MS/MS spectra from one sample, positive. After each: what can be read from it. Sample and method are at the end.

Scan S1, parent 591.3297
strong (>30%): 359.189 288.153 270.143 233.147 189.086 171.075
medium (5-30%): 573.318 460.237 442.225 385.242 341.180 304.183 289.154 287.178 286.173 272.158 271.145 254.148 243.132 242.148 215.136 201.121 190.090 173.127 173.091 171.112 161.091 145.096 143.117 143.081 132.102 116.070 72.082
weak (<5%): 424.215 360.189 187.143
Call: Precursor loses H2O to 573.318. Small ions: 143.081 C6H11N2O2+. Observed at 201 s.

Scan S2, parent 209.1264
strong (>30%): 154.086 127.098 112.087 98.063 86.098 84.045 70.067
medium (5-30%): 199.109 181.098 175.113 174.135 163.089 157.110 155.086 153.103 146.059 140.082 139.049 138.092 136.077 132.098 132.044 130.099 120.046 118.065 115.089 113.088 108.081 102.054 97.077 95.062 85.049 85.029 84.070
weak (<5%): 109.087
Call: Small ions: 153.103 C8H13N2O+, 140.082 C6H10N3O+, 118.065 C8H8N+, 102.054 C4H8NO2+, 97.077 C5H9N2+, 85.029 C4H5O2+. Observed at 29 s.

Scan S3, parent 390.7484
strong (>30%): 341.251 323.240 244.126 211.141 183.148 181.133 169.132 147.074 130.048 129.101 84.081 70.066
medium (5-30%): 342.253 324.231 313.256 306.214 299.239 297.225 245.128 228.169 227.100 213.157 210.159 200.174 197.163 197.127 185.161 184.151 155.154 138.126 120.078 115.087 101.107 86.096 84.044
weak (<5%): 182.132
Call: Small ions: 155.154 C9H19N2+, 115.087 C5H11N2O+, 101.107 C5H13N2+, 86.096 C5H12N+, 84.081 C5H10N+, 84.044 C4H6NO+. Possible markers: 84.081 (lysine or pipecolate immonium). Observed at 204 s.

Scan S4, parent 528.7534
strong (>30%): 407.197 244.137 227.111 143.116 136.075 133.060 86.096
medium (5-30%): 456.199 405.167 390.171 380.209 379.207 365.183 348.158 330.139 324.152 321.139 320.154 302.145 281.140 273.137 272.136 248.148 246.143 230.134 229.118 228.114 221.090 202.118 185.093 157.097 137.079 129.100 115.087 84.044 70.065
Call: Small ions: 115.087 C5H11N2O+, 86.096 C5H12N+, 84.044 C4H6NO+, 70.065 C4H8N+. Possible markers: 86.096 (leucine or isoleucine immonium). Observed at 204 s.

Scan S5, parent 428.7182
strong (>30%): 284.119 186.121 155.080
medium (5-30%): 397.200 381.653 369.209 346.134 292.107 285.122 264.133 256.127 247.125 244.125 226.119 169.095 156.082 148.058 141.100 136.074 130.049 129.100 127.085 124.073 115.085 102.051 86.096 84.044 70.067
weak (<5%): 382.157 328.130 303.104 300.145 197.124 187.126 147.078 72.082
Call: Small ions: 86.096 C5H12N+, 84.044 C4H6NO+. Observed at 213 s.

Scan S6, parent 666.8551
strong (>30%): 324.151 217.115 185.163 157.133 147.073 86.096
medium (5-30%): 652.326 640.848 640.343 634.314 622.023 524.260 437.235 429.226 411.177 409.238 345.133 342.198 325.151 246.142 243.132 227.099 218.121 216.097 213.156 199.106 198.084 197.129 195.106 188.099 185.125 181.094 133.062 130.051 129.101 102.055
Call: Small ions: 102.055 C4H8NO2+, 86.096 C5H12N+. Possible markers: 86.096 (leucine or isoleucine immonium). Observed at 223 s.

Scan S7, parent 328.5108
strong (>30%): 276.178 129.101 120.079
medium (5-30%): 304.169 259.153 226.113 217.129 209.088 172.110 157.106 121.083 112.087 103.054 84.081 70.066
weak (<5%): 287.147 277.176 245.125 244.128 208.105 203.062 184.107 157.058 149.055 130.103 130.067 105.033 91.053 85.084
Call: Small ions: 112.087 C5H10N3+, 103.054 C8H7+, 84.081 C5H10N+. Observed at 211 s.

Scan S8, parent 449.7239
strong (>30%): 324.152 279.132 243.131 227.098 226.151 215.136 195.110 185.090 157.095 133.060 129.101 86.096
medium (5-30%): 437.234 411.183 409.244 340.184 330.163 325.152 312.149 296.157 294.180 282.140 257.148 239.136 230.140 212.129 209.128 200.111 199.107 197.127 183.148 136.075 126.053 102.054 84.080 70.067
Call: Small ions: 86.096 C5H12N+, 84.080 C5H10N+. Possible markers: 86.096 (leucine or isoleucine immonium), 84.080 (lysine or pipecolate immonium). Observed at 206 s.

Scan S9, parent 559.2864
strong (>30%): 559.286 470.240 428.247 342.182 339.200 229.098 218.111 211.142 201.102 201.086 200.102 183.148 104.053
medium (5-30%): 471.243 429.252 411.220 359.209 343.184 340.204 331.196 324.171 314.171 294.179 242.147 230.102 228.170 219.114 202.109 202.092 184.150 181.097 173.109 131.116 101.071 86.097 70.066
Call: Small ions: 101.071 C4H9N2O+, 86.097 C5H12N+, 70.066 C4H8N+. Possible markers: 86.097 (leucine or isoleucine immonium). Observed at 198 s.

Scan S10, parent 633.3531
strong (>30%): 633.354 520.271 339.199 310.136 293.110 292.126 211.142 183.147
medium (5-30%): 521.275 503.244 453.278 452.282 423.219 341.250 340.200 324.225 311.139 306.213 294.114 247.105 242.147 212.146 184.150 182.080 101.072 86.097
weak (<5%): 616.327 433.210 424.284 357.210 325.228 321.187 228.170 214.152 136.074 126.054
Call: Small ions: 101.072 C4H9N2O+, 86.097 C5H12N+. Observed at 221 s.

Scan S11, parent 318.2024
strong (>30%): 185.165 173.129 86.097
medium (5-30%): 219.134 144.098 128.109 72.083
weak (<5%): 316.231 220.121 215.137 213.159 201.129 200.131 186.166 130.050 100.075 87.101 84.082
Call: Best ion formula, uncertain: C14H28N3O5+. The call may need more than this one scan. Observed at 31 s.
Peak assignments: m/z 86.097 C5H12N+; m/z 100.075 C5H10NO+; m/z 130.050 C5H8NO3+; m/z 173.129 C8H17N2O2+; m/z 185.165 C10H21N2O+; m/z 219.134 C9H19N2O4+ loss of C5H9NO

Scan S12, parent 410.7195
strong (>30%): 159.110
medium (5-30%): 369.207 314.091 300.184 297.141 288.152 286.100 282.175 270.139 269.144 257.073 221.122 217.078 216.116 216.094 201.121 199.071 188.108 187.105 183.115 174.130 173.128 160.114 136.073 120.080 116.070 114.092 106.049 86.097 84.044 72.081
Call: Small ions: 116.070 C5H10NO2+, 114.092 C6H12NO+, 86.097 C5H12N+, 84.044 C4H6NO+, 72.081 C4H10N+. Possible markers: 86.097 (leucine or isoleucine immonium). Observed at 219 s.

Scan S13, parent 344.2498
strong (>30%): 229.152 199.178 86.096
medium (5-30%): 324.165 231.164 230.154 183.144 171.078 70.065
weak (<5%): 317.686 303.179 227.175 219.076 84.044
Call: Small ions: 86.096 C5H12N+, 70.065 C4H8N+. Possible markers: 86.096 (leucine or isoleucine immonium). Observed at 208 s.

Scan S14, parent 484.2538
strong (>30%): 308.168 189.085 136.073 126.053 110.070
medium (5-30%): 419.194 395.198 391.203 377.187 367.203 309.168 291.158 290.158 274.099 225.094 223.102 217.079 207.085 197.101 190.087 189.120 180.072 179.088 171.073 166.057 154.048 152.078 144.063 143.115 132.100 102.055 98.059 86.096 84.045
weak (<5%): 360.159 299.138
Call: Small ions: 102.055 C4H8NO2+, 86.096 C5H12N+, 84.045 C4H6NO+. Observed at 216 s.

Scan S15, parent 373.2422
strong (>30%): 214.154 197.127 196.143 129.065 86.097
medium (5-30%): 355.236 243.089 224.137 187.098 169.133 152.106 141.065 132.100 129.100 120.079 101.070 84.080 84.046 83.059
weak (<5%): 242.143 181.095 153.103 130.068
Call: Small ions: 129.065 C5H9N2O2+, 86.097 C5H12N+, 84.080 C5H10N+. Possible markers: 86.097 (leucine or isoleucine immonium). Observed at 198 s.

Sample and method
Source: Bos taurus (cow) with fermenting bacteria
MS platform: maXis
Method: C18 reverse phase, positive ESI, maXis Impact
Brand: Kroger
Extract: ethanol-water (19:1)
Material: yogurt
Data set: Sytem wide MS class 2018 Food group 4 milk yogurt
